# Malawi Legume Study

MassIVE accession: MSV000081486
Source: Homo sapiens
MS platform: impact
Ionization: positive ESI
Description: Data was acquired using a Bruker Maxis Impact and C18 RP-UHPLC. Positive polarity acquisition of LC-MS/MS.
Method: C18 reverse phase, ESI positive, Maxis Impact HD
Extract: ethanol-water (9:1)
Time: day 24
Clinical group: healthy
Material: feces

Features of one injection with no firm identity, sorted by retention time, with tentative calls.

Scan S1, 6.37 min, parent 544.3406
DOMINANT: 485.264 [C23H43NaO7P+ (C3H9N lost)], 544.341 [C26H52NNaO7P+ precursor]. INTERMEDIATE: 104.108 [C5H14NO+], 105.111, 241.108, 339.288, 486.268, 541.798. MINOR: 126.099, 155.015, 156.072, 162.115, 177.065 [C5H15NaO3P+], 178.061 [C4H14NNaO3P+], 213.096, 257.128 [C11H23NaO3P+], 375.250, 426.261, 467.136, 485.203, 525.389, 542.320.
Interpretation: Likely the lipid LPC 18:1 (C26H52NO7P, [M+Na]+).

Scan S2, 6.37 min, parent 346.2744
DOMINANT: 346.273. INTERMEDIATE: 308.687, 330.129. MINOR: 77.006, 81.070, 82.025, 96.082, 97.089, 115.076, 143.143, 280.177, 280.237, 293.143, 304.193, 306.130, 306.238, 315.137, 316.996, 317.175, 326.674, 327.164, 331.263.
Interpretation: Ion formula probably C22H36NO2+. This scan alone may not settle the call.

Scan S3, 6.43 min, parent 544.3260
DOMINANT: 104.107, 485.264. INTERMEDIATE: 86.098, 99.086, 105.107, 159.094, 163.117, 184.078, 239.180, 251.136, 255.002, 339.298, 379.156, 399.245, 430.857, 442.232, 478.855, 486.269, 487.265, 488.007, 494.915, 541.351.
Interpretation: By mass alone: 104.107 C5H14NO+, 86.098 C5H12N+. Formula: undetermined. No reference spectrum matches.
